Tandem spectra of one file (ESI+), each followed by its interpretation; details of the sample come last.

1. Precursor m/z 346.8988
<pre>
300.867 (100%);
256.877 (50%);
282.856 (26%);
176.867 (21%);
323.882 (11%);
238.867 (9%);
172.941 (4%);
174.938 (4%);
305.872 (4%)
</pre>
Reads as inorganic or metal-containing ion. Confidence 0.80. Observed at 8.1 min.

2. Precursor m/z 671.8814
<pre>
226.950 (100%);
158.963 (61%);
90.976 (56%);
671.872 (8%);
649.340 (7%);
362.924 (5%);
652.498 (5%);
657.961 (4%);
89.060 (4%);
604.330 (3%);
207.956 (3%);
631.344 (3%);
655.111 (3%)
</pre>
Reads as inorganic or metal-containing ion. Confidence 0.80. Observed at 8.1 min.

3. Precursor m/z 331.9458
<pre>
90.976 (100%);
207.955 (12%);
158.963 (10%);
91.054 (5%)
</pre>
Reads as inorganic or metal-containing ion. Confidence 0.80. Observed at 8.0 min.

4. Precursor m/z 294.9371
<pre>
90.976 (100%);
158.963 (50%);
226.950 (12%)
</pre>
Reads as inorganic or metal-containing ion. Confidence 0.80. Observed at 8.0 min.

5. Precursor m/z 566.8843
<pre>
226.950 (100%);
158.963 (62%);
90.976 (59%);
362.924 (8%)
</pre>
Reads as inorganic or metal-containing ion. Confidence 0.80. Observed at 8.1 min.

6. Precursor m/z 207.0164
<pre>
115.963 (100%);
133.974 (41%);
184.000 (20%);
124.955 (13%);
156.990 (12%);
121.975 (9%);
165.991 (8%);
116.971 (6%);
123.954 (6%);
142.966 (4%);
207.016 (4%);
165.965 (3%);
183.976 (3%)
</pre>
Reads as inorganic or metal-containing ion. This scan alone may not settle the call. Confidence 0.78. Observed at 8.1 min.

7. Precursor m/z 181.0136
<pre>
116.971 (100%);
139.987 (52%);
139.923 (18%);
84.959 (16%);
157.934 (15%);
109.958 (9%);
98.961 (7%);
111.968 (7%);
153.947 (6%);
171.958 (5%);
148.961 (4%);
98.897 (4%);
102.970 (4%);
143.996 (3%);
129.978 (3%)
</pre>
Reads as inorganic or metal-containing ion. Confidence 0.80. Observed at 8.1 min.

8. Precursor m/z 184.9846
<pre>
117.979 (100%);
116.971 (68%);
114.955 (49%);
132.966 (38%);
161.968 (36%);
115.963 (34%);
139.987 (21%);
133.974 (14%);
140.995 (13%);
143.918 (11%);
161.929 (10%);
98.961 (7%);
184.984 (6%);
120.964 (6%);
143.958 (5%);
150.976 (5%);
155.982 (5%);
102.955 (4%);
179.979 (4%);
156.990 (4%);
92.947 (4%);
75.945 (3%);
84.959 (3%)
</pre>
Reads as inorganic or metal-containing ion. Confidence 0.80. Observed at 8.1 min.

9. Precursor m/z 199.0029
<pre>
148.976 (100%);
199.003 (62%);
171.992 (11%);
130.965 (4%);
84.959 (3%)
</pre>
Reads as inorganic or metal-containing ion. Confidence 0.80. Observed at 8.1 min.

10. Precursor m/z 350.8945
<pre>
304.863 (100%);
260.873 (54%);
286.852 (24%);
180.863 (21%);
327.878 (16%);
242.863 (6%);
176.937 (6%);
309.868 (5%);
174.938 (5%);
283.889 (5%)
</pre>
Reads as inorganic or metal-containing ion. Confidence 0.80. Observed at 8.1 min.

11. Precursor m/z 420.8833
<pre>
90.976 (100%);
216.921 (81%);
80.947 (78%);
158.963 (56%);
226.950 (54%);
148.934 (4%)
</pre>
Reads as inorganic or metal-containing ion. Confidence 0.80. Observed at 8.1 min.

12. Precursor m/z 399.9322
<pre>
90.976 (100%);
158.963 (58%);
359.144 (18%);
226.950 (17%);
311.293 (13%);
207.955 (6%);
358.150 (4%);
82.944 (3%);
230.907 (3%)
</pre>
Reads as inorganic or metal-containing ion. Confidence 0.80. Observed at 8.1 min.

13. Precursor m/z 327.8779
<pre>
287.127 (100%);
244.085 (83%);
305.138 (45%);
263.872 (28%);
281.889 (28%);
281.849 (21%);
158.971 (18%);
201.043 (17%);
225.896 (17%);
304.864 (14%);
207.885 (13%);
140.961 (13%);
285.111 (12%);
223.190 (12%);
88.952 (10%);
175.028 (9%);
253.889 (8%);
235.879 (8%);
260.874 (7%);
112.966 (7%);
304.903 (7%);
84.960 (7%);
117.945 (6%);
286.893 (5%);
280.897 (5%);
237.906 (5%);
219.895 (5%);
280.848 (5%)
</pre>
Reads as inorganic or metal-containing ion. Confidence 0.80. Observed at 8.1 min.

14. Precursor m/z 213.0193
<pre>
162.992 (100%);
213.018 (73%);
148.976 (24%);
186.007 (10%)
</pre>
Likely iron adduct ion: FeC6H11N3O2+. This scan alone may not settle the call. Confidence 0.67. Observed at 8.1 min.

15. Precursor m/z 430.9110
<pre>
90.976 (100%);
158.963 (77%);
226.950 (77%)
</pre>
Likely salt cluster ion: C6H6O12Na7+. Confidence 0.84. Observed at 8.0 min.

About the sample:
MS platform: Q Exactive
Sample: run type: blank
Dataset: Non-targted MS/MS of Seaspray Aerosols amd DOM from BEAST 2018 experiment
